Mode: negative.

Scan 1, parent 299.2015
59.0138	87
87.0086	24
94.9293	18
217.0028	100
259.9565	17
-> No annotation. The spectrum may be mixed. tR 19.9 min. CE 30.

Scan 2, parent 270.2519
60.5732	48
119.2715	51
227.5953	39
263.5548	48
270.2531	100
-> Tentative composition C17H33O2-. The selected precursor is its M+1 isotope peak. The spectrum may be mixed. tR 21.6 min. CE 30.

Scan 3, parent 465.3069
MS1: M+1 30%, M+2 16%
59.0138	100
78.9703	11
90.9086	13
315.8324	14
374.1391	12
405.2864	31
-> Mass differences fit C2H4O2 to 405.2864. Formula candidates: C23H45O9- 0.56. If C23H45O9-: main product ions: 405.2864 C21H41O7-, 59.0138 C2H3O2-. tR 21.6 min. CE 30.

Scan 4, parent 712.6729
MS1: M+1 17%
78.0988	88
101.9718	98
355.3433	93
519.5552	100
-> Tentative composition C44H88NO5-. The selected precursor is its M+2 isotope peak. tR 19.5 min. CE 30.

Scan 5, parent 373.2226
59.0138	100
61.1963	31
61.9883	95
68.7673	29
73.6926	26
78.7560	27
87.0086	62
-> Tentative composition C19H33O7-. This ion alone may not settle the call. Much of the strong signal is not assigned to this ion. The spectrum may be mixed. tR 20.1 min. CE 30.

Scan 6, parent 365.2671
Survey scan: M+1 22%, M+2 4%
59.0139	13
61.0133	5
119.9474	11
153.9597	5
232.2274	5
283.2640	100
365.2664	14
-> Tentative composition C20H38NaO4-. This ion alone may not settle the call. (p = 0.70). tR 22.7 min. CE 30.
Peaks:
59.0139 = C2H3O2-
283.2640 = C18H35O2- (loss of C2H3NaO2)
365.2664 = C20H38NaO4- precursor

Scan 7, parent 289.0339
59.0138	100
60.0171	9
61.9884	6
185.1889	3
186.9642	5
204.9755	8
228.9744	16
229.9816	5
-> Formula candidates: C8H10N4O6P- 0.14. The spectrum may be mixed. tR 22.3 min. CE 30.

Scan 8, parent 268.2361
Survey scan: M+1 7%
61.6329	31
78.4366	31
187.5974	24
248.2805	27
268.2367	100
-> Tentative composition C17H31O2-. The selected precursor is its M+1 isotope peak. tR 22.1 min. CE 30.

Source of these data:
Acquired on: Thermo Orbitrap ID-X Tribrid
Study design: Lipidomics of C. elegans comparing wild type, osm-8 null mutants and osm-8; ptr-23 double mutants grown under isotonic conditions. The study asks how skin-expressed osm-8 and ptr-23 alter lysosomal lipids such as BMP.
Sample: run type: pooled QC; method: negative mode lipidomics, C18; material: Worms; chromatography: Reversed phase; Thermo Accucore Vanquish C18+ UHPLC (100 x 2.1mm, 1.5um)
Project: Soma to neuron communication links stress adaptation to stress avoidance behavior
